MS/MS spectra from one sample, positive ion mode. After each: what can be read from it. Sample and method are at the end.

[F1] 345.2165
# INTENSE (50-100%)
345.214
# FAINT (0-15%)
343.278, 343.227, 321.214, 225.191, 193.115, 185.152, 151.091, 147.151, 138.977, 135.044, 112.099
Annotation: Ion formula probably C16H35NaO4P+. Another ion of the same compound would help confirm this. It comes off at 8.6 min.

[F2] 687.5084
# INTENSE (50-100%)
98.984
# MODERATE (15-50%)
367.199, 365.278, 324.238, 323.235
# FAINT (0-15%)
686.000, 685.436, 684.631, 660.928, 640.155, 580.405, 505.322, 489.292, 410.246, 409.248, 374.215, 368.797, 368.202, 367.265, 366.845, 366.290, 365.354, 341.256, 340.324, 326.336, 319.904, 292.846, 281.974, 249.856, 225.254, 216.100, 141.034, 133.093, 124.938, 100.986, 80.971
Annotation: Tentative formulas, best first: C37H72N2O7P+ 0.08. It comes off at 8.7 min.

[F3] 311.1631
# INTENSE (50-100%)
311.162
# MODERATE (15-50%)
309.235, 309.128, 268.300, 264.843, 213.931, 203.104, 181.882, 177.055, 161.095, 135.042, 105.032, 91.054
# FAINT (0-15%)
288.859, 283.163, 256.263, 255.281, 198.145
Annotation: Likely formula C20H22O3 ([M+H]+, ion C20H23O3+). It comes off at 8.8 min.

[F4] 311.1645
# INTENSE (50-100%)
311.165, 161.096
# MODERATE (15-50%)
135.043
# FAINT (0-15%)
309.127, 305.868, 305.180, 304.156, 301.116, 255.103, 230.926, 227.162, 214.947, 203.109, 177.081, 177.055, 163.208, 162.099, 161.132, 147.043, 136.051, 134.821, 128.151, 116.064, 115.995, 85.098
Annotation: Peaks explained: 161.096 C11H13O+, 135.043 C8H7O2+. Likely Avobenzone, COc1ccc(C(=O)CC(=O)c2ccc(C(C)(C)C)cc2)cc1 (C20H22O3, [M+H]+). It comes off at 8.0 min.
Candidates for C20H22O3 [M+H]+, with the chance of each: Avobenzone, COc1ccc(C(=O)CC(=O)c2ccc(C(C)(C)C)cc2)cc1 (0.76); other (0.24)

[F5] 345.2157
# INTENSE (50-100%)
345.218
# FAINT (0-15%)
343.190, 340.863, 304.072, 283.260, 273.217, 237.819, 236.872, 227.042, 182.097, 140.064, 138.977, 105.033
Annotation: Ion formula probably C16H35NaO4P+. Another ion of the same compound would help confirm this. It comes off at 8.6 min.

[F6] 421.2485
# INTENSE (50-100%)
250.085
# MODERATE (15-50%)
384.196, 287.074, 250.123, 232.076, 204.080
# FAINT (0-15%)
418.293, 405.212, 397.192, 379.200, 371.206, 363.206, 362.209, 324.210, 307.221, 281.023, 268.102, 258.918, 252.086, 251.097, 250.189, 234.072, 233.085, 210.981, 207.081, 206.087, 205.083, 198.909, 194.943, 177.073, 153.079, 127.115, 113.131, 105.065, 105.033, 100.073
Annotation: Precursor loses C3H6 to 379.200. Peaks explained: 250.085 C16H12NO2+, 232.076 C16H10NO+. Ion formula probably C26H33N2O3+. It comes off at 7.6 min.

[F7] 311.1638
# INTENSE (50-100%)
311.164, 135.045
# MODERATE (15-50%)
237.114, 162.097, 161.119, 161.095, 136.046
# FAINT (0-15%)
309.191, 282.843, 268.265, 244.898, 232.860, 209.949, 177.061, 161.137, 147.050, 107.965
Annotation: Assigned ions: 161.095 C11H13O+, 135.045 C8H7O2+. Tentatively Avobenzone, COc1ccc(C(=O)CC(=O)c2ccc(C(C)(C)C)cc2)cc1 (C20H22O3, [M+H]+). It comes off at 8.7 min.

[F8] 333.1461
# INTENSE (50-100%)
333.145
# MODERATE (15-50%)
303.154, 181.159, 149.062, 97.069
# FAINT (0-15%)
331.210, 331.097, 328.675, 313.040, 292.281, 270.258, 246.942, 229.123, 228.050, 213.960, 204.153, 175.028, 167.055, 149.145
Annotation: Ion formula C20H22NaO3+; adduct and structure open. Another ion of the same compound would help confirm this. It comes off at 7.9 min.

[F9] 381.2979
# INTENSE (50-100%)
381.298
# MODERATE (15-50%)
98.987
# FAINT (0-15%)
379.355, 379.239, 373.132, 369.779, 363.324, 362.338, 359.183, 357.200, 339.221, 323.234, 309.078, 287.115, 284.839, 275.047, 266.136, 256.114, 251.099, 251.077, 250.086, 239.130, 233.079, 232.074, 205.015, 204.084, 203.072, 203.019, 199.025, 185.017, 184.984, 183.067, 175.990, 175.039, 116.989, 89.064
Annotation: Ion formula C21H42NaO4+; adduct and structure open. Another ion of the same compound would help confirm this. It comes off at 8.0 min.

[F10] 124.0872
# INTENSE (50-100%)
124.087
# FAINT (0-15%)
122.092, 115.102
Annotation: Ion formula probably C6H10N3+. A better scan would help confirm this. It comes off at 8.7 min.

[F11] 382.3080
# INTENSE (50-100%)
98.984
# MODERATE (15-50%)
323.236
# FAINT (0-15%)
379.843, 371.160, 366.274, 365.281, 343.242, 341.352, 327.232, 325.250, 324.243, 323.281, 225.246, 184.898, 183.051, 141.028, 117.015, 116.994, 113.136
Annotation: Precursor loses NH3 to 365.281. Small ions: 141.028 C5H5N2O3+. It comes off at 8.8 min.

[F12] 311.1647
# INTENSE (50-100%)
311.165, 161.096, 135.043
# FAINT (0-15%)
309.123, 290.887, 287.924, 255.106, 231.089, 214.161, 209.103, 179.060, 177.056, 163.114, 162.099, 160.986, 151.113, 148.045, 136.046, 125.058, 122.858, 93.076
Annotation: Main product ions: 177.056 C10H9O3+, 161.096 C11H13O+, 135.043 C8H7O2+. Likely Avobenzone, COc1ccc(C(=O)CC(=O)c2ccc(C(C)(C)C)cc2)cc1 (C20H22O3, [M+H]+). Likely class: Linear 1,3-diarylpropanoids. It comes off at 8.0 min.
Candidates for C20H22O3 [M+H]+, with the chance of each: Avobenzone, COc1ccc(C(=O)CC(=O)c2ccc(C(C)(C)C)cc2)cc1 (0.76); other (0.24)

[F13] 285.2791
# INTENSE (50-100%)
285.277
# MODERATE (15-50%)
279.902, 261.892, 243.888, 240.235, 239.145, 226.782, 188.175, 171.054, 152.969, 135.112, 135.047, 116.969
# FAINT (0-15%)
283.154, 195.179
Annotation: Ion formula C18H37O2+; adduct and structure open. A better scan would help confirm this. Some main peaks are unassigned, so the spectrum may be mixed. It comes off at 8.5 min.

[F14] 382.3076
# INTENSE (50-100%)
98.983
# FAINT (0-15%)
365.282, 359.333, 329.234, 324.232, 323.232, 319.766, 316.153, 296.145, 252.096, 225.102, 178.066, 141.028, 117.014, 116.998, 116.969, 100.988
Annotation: Precursor loses C3H9N to 323.232. Small ions: 141.028 C5H5N2O3+. It comes off at 8.8 min.

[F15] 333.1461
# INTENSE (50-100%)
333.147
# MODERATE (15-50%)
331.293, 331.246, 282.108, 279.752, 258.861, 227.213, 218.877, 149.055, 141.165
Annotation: Ion formula C20H22NaO3+; adduct and structure open. Another ion of the same compound would help confirm this. Some main peaks are unassigned, so the spectrum may be mixed. It comes off at 8.5 min.

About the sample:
Organism listed for the study: Homo sapiens
Mass spectrometer: maXis
Preparation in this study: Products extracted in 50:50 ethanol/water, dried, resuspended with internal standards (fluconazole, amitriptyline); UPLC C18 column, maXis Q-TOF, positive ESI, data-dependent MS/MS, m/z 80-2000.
Study design: Personal beauty products brought in by volunteers were analysed by LC-MS/MS to catalogue ingredients that later appear on skin. The products were sampled before the study (T0) and when volunteers returned to their normal routine (weeks 7-9). Each run is one product from one volunteer.
Method: UPLC-Q-TOF maXis positive mode
Material: personal beauty product
Dataset: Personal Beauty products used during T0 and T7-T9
